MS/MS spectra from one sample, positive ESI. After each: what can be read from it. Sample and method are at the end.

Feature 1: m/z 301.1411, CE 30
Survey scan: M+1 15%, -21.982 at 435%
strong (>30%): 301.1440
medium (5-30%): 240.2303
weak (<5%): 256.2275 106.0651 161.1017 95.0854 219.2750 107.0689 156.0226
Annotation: Fragments with one fitting formula: 106.0651 C7H8N+, 95.0854 C7H11+. Formula: undetermined. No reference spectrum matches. Elutes at 0.7 min.

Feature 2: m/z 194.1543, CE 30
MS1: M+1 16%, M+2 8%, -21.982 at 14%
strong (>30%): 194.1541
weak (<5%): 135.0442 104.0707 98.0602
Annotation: Best ion formula, uncertain: C12H20NO+. Another ion of the same compound would help confirm this. Elutes at 0.7 min.

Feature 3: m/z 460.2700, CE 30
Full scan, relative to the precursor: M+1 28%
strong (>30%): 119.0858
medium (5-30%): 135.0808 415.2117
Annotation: Best ion formula, uncertain: C26H38NO6+. This scan alone may not settle the call. Elutes at 0.7 min.
Peak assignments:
119.0858 = C9H11+
135.0808 = C9H11O+
415.2117 = C24H31O6+ (loss of C2H7N)

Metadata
Source: Arabidopsis thaliana
Acquired on: Thermo Q Exactive HF hybrid Orbitrap
Material: plant tissue
Method: lipidomics, CSH C18, positive mode
Title: Arabidopsis Nit1 knockout metabolomics
